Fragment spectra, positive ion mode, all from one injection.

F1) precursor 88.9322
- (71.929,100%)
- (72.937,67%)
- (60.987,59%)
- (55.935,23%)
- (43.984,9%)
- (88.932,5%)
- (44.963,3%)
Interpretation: Reads as inorganic or metal-containing ion.

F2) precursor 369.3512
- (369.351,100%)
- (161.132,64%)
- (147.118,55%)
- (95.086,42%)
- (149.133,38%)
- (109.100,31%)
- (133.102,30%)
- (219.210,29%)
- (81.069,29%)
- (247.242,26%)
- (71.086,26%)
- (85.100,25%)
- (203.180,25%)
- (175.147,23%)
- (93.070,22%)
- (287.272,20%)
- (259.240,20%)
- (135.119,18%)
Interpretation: [M+H-H2O]+ of C27H46O; a weak lead is Cholesterol, CC(C)CCCC(C)C1CCC2C3CC=C4CC(O)CCC4(C)C3CCC12C or something close to it.
Peak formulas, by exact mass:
- 369.351 C27H45+ precursor
- 287.272 C21H35+ (loss of C6H10)
- 247.242 C18H31+
- 219.210 C16H27+
- 203.180 C15H23+
- 175.147 C13H19+
- 161.132 C12H17+
- 149.133 C11H17+
- 133.102 C10H13+
- 109.100 C8H13+
- 95.086 C7H11+
- 93.070 C7H9+
- 85.100 C6H13+
- 71.086 C5H11+
Chance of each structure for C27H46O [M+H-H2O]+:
- Cholesterol, CC(C)CCCC(C)C1CCC2C3CC=C4CC(O)CCC4(C)C3CCC12C, p=0.19
- CC(C)CCCC(C)C1CCC2C3C(CCC12C)C1(C)CCC(O)CC12CC32, p=0.05
- CC(C)CCCC(C)C1C(O)CC2C3CC=C4CCCCC4(C)C3CCC21C, p=0.04
- something else, p=0.72

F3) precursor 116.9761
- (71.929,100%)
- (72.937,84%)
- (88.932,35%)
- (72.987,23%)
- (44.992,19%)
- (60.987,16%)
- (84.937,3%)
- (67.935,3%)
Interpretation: Reads as inorganic or metal-containing ion.

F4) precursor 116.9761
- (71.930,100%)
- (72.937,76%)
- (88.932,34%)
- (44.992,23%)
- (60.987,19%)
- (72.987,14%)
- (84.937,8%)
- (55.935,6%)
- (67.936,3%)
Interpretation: Reads as inorganic or metal-containing ion.

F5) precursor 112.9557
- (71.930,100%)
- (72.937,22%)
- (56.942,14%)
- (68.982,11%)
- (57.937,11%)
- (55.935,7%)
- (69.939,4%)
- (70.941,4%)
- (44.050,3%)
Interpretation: Reads as inorganic or metal-containing ion.

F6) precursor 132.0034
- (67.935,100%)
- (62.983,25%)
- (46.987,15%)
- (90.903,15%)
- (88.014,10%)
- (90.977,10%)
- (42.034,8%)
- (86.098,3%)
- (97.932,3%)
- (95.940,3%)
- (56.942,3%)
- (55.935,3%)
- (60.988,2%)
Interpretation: Reads as inorganic or metal-containing ion.

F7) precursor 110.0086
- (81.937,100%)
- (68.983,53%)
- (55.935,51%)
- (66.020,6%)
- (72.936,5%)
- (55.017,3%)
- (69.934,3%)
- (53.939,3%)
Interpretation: Reads as inorganic or metal-containing ion.

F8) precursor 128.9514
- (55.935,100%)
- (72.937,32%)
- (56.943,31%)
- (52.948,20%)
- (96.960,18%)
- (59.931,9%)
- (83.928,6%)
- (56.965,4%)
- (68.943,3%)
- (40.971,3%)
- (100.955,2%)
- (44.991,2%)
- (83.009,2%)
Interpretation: Reads as inorganic or metal-containing ion.

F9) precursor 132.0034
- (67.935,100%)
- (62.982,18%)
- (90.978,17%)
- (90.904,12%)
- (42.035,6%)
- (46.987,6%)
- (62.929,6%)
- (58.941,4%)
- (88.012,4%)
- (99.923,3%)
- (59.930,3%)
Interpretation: Reads as inorganic or metal-containing ion.

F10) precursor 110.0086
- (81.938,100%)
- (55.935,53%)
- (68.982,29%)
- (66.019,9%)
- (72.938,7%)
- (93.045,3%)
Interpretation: Reads as inorganic or metal-containing ion.

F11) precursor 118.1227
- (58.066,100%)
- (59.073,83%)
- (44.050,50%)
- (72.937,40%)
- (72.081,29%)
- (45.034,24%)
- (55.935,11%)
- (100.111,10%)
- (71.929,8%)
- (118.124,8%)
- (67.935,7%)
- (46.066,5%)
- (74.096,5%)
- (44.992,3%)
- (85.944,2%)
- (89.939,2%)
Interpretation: Likely N,N-Diethylethanolamine, CCN(CC)CCO (C6H15NO, [M+H]+). Likely class: Organonitrogen compounds.
Peak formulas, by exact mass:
- 100.111 C6H14N+ (loss of H2O)
- 74.096 C4H12N+ (loss of C2H4O)
- 72.081 C4H10N+ (loss of C2H6O)
- 58.066 C3H8N+ (loss of C3H8O)
- 46.066 C2H8N+ (loss of C4H8O)
- 45.034 C2H5O+ (loss of C4H11N)
- 44.050 C2H6N+ (loss of C4H10O)
Chance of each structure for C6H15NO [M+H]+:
- N,N-Diethylethanolamine, CCN(CC)CCO, p=0.84
- something else, p=0.16

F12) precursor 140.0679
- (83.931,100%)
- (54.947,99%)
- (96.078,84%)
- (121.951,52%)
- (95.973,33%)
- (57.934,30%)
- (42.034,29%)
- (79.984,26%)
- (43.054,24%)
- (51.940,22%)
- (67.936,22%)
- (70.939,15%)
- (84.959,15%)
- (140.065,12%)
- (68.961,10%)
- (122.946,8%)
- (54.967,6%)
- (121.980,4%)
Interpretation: Neutral losses: CO2 to 96.078. Low-mass fragments fit 43.054 C3H7+, 42.034 C2H4N+.

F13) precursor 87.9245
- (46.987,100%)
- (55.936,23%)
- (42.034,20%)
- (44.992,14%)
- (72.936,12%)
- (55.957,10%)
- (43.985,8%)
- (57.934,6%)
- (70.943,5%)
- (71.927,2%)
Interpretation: Reads as inorganic or metal-containing ion.

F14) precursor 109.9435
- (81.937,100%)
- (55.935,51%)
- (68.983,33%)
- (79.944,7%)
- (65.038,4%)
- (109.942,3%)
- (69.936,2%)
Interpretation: Reads as inorganic or metal-containing ion.

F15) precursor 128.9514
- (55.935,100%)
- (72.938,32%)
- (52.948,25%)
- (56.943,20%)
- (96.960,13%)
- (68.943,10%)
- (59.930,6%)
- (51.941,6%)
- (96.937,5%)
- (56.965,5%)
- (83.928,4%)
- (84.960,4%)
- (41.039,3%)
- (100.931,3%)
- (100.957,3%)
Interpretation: Reads as inorganic or metal-containing ion.

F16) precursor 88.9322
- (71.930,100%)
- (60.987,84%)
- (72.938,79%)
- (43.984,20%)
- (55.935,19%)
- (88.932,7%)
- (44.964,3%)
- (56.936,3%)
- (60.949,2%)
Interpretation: Reads as inorganic or metal-containing ion.

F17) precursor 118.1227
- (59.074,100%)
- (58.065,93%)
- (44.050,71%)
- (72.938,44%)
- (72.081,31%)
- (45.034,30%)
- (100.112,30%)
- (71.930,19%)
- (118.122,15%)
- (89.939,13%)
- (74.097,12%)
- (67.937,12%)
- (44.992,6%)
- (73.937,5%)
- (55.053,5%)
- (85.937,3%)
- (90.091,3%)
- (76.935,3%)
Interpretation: Likely N,N-Diethylethanolamine, CCN(CC)CCO (C6H15NO, [M+H]+).
Peak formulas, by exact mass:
- 118.122 C6H16NO+ precursor
- 100.112 C6H14N+ (loss of H2O)
- 74.097 C4H12N+ (loss of C2H4O)
- 72.081 C4H10N+ (loss of C2H6O)
- 58.065 C3H8N+ (loss of C3H8O)
- 45.034 C2H5O+ (loss of C4H11N)
- 44.050 C2H6N+ (loss of C4H10O)
Chance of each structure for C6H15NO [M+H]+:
- N,N-Diethylethanolamine, CCN(CC)CCO, p=0.83
- something else, p=0.17

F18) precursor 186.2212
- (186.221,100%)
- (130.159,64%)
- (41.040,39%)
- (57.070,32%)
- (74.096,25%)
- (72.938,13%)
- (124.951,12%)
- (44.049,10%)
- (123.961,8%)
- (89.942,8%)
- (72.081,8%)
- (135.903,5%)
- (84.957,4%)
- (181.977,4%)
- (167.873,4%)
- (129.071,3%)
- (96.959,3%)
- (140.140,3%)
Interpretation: Ion formula probably C12H28N+. The call may need more than this one scan.
Peak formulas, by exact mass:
- 186.221 C12H28N+ precursor
- 130.159 C8H20N+ (loss of C4H8)
- 74.096 C4H12N+
- 72.081 C4H10N+
- 57.070 C4H9+
- 44.049 C2H6N+

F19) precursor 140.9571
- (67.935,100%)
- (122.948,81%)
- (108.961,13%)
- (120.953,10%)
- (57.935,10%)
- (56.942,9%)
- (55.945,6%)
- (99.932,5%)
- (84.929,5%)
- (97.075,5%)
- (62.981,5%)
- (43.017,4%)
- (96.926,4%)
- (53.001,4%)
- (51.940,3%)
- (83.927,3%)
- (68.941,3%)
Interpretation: Reads as inorganic or metal-containing ion.

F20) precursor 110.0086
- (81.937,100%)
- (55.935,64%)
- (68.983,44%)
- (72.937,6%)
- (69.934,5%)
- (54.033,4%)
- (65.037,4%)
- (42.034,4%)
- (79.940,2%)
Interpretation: Reads as inorganic or metal-containing ion.

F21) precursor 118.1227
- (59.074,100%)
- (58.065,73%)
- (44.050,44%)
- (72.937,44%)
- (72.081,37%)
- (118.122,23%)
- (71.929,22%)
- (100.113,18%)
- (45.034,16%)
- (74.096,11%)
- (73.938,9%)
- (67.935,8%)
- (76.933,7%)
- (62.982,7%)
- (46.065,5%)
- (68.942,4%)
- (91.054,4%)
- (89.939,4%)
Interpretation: Likely N,N-Diethylethanolamine, CCN(CC)CCO (C6H15NO, [M+H]+). Likely class: Organonitrogen compounds.
Peak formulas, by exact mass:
- 118.122 C6H16NO+ precursor
- 100.113 C6H14N+ (loss of H2O)
- 74.096 C4H12N+ (loss of C2H4O)
- 72.081 C4H10N+ (loss of C2H6O)
- 58.065 C3H8N+ (loss of C3H8O)
- 46.065 C2H8N+ (loss of C4H8O)
- 45.034 C2H5O+ (loss of C4H11N)
- 44.050 C2H6N+ (loss of C4H10O)
Chance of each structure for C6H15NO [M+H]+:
- N,N-Diethylethanolamine, CCN(CC)CCO, p=0.84
- something else, p=0.16

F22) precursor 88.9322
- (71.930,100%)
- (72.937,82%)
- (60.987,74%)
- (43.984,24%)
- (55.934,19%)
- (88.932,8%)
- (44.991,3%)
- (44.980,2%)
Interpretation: Reads as inorganic or metal-containing ion.

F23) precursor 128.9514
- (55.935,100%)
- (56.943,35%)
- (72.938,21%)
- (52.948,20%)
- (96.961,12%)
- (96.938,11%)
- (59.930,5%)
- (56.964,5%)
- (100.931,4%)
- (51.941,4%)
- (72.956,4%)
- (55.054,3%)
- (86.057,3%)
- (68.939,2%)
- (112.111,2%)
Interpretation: Reads as inorganic or metal-containing ion.

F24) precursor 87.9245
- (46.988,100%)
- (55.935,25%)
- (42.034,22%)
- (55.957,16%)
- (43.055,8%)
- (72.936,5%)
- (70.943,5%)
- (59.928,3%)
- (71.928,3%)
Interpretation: Reads as inorganic or metal-containing ion.

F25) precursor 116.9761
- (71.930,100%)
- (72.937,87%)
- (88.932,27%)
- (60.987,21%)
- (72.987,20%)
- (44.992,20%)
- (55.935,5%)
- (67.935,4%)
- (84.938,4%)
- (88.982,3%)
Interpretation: Reads as inorganic or metal-containing ion.

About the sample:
Source: Homo sapiens
Acquired on: 6545 Q-TOF LC/MS
Project: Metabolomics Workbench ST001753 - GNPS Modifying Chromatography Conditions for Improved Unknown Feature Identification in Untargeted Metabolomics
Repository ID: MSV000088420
